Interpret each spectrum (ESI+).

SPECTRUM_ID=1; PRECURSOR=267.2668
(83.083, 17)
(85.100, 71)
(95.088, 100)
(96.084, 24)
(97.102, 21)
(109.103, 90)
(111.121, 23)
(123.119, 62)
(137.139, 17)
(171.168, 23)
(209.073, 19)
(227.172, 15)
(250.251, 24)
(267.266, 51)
Ion formula C18H35O+; adduct and structure open. A better scan would help confirm this. Some main peaks are unassigned, so the spectrum may be mixed. Retention time: 8.2 min.

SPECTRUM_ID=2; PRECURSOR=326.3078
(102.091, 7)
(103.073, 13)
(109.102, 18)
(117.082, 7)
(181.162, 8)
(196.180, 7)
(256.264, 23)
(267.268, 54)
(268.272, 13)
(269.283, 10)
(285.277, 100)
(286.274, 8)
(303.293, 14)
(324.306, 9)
Tentative composition C20H40NO2+. A better scan would help confirm this. Estimated probability 0.87. Retention time: 8.2 min.
Peak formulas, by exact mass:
102.091 C5H12NO+
109.102 C8H13+
256.264 C16H34NO+ (C4H6O lost)
267.268 C18H35O+ (C2H5NO lost)
269.283 C18H37O+ (C2H3NO lost)
285.277 C18H37O2+ (C2H3N lost)
286.274 C17H36NO2+ (C3H4 lost)

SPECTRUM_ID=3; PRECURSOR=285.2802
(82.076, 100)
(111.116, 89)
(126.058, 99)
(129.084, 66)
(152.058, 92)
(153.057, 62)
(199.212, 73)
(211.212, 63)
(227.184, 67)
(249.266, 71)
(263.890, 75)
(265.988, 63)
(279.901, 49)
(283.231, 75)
Tentative composition C18H37O2+. A better scan would help confirm this. Retention time: 8.2 min.

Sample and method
Organism: Staphylococcus lugdunensis
MS platform: maXis
Extract: methanol
Material: bacterial culture supernatant extract
Setting: healthy human skin isolate
Medium: Tryptic Soy Broth
Data set: Staphylococcus healthy skin isolates
Repository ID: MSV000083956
